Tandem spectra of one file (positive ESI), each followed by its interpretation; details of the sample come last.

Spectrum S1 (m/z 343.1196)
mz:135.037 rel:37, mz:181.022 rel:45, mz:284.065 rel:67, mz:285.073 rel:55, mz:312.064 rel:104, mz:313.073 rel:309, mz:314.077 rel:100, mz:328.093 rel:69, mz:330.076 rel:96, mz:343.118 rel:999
Ion formula probably C19H19O6+. RT = 294 s

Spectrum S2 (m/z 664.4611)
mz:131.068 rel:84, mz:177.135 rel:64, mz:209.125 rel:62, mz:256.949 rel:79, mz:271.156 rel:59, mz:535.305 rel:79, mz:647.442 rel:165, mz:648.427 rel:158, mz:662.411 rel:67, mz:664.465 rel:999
Composition C34H66NO11+; not identified further. A better scan would help confirm this. RT = 440 s

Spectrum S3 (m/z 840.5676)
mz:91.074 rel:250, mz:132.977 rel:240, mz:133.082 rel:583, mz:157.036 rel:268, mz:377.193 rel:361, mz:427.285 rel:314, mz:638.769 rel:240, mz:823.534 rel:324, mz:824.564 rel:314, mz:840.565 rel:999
Losses from the precursor: NH3 to 823.534. Low-mass fragments fit 91.074 C4H11O2+. RT = 411 s

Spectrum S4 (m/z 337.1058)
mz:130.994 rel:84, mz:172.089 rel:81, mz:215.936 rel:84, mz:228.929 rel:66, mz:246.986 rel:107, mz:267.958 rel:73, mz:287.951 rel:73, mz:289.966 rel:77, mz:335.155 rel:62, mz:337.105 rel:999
Ion formula probably C18H18NaO5+. This ion alone may not settle the call. RT = 386 s

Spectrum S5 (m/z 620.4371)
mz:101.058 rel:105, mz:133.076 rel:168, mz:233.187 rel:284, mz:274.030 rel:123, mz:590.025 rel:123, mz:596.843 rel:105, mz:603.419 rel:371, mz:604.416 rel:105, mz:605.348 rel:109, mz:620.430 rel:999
Composition C32H62NO10+; not identified further. A better scan would help confirm this. RT = 402 s

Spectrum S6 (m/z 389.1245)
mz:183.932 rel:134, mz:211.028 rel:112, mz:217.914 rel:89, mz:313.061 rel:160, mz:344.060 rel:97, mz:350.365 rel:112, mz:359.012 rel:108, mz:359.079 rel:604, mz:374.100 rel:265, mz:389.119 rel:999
Composition C20H21O8+; not identified further. A better scan would help confirm this. RT = 274 s

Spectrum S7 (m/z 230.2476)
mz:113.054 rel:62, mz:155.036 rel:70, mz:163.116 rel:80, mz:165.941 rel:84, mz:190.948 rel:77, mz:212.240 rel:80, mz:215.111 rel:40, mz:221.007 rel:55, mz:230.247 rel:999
Ion formula probably C14H32NO+. RT = 321 s

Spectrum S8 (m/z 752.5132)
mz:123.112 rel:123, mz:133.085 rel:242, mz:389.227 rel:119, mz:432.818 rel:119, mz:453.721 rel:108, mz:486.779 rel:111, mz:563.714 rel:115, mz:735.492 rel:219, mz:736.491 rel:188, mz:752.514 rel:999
Candidate ion formulas, none certain: C40H76NNaO8P+ (52% of fragment height). RT = 410 s

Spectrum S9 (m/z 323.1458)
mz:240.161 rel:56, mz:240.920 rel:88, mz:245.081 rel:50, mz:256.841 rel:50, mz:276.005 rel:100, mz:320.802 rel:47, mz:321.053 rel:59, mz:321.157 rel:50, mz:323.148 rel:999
Composition C15H24NaO6+; not identified further. This ion alone may not settle the call. RT = 340 s

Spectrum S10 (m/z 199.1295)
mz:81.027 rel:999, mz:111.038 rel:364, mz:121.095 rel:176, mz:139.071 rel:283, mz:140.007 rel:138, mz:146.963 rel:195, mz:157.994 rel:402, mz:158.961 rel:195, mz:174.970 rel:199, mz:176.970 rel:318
No confident match or formula. RT = 269 s

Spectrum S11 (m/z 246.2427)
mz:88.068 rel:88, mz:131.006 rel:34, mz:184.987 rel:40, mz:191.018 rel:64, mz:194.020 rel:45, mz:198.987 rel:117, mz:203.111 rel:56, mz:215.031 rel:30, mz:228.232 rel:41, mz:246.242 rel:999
Ion formula probably C14H32NO2+. RT = 252 s

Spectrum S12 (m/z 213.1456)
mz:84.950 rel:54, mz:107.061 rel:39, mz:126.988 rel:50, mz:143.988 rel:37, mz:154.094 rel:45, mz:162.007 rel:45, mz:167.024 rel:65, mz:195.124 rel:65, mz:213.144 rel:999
Composition C10H22NaO3+; not identified further. This ion alone may not settle the call. RT = 232 s

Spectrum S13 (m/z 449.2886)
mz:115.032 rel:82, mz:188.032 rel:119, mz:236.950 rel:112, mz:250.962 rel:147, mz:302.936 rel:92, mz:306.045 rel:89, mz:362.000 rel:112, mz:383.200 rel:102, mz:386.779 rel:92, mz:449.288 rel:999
Ion formula probably C24H42NaO6+. This ion alone may not settle the call. RT = 426 s

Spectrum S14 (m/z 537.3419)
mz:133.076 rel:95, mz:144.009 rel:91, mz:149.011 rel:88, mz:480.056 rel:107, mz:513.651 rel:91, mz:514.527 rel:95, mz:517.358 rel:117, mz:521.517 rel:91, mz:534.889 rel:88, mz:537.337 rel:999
Composition C28H50NaO8+; not identified further. This ion alone may not settle the call. RT = 426 s

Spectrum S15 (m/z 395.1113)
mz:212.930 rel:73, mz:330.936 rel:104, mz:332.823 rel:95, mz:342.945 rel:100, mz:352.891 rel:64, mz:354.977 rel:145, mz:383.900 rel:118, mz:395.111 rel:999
Ion formula probably C20H20NaO7+. A better scan would help confirm this. RT = 294 s

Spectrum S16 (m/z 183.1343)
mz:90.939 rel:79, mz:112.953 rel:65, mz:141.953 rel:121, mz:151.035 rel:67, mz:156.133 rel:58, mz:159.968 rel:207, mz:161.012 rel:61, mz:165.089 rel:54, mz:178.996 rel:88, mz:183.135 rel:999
Ion formula probably C9H20NaO2+. This ion alone may not settle the call. RT = 200 s

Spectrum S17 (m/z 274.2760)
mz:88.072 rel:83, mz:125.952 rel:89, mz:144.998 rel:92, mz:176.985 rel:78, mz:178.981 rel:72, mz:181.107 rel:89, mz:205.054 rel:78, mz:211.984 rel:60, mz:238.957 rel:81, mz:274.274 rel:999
Ion formula probably C16H36NO2+. A better scan would help confirm this. RT = 325 s

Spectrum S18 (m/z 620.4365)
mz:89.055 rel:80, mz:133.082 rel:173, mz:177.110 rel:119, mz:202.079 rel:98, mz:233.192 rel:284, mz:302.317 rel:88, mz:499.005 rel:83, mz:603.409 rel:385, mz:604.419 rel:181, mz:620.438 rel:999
Ion formula probably C32H62NO10+. RT = 435 s

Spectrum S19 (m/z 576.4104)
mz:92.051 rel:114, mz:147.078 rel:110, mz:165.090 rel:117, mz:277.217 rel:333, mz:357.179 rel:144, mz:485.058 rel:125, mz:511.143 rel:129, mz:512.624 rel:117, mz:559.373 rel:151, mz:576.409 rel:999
Composition C30H58NO9+; not identified further. A better scan would help confirm this. RT = 403 s

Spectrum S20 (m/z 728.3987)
mz:167.110 rel:59, mz:242.114 rel:87, mz:377.181 rel:123, mz:502.217 rel:74 ann:C25H32N3O8+, mz:503.237 rel:91, mz:571.347 rel:55, mz:587.321 rel:99, mz:615.310 rel:73, mz:685.330 rel:63, mz:728.400 rel:999 ann:C36H54N7O9+ precursor
Ion formula probably C36H54N7O9+. A better scan would help confirm this. Confidence 0.69. RT = 234 s.
Chance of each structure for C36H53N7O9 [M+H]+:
15% CC(C)CC1NC(=O)C(Cc2ccc(O)cc2)NC(=O)CNC(=O)C(CO)NC(=O)C2CCCN2C(=O)C2CCCN2C(=O)C(CC(C)C)NC1=O
6% Citrusin III, CC(C)CC1NC(=O)C2CCCN2C(=O)C(CO)NC(=O)CNC(=O)C(Cc2ccc(O)cc2)NC(=O)C2CCCN2C(=O)C(CC(C)C)NC1=O
79% other

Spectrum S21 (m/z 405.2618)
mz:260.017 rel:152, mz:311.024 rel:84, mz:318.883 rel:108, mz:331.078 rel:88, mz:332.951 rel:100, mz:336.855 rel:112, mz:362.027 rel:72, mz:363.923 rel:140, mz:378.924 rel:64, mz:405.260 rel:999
Ion formula probably C22H38NaO5+. This ion alone may not settle the call. RT = 431 s

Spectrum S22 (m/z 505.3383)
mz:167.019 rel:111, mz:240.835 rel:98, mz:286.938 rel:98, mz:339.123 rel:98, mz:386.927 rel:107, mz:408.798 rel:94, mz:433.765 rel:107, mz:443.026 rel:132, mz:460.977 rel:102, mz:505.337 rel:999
Ion formula probably C24H50NaO9+. This ion alone may not settle the call. RT = 291 s

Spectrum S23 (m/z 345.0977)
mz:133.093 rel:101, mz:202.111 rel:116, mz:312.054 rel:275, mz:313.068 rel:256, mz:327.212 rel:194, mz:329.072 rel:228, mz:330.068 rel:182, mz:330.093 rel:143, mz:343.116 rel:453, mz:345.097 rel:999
Composition C18H17O7+; not identified further. A better scan would help confirm this. Much of the strong signal is not assigned to this ion. RT = 296 s

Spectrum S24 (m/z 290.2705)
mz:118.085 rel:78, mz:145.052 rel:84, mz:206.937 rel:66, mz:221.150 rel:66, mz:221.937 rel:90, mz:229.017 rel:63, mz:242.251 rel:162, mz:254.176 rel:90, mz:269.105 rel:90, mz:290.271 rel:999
Ion formula probably C16H36NO3+. A better scan would help confirm this. RT = 326 s

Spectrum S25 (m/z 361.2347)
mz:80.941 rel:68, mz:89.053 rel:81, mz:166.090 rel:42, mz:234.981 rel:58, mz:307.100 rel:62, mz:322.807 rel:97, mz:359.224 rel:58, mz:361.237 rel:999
Ion formula probably C20H34NaO4+. This ion alone may not settle the call. RT = 447 s

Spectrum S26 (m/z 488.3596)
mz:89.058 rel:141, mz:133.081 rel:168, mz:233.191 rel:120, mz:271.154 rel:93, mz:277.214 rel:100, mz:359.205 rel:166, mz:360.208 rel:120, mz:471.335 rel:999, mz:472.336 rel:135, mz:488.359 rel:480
Composition C26H50NO7+; not identified further. A better scan would help confirm this. RT = 445 s

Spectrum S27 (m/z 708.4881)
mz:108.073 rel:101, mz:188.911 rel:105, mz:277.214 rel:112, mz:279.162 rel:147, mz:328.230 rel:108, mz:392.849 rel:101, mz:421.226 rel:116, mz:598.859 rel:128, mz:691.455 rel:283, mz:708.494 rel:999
Composition C36H70NO12+; not identified further. A better scan would help confirm this. RT = 409 s

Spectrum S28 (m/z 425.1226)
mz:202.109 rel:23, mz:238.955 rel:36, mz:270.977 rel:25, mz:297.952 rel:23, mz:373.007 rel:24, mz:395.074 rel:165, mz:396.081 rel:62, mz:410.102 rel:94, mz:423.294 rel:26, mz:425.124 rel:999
Ion formula probably C21H22NaO8+. RT = 315 s

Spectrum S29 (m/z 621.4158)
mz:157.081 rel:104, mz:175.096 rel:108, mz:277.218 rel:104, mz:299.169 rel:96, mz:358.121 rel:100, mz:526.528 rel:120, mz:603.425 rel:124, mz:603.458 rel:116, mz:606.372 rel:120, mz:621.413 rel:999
Composition C30H62NaO11+; not identified further. This ion alone may not settle the call. RT = 351 s

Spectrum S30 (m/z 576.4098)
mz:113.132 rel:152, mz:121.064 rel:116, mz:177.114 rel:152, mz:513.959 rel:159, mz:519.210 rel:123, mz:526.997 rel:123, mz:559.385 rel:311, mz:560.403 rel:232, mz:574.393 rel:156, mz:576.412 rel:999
Composition C30H58NO9+; not identified further. A better scan would help confirm this. RT = 428 s

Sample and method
Species: Citrus sinensis
Acquired on: maXis 4G
Material: leaf
Extract: ethanol (100%)
Project: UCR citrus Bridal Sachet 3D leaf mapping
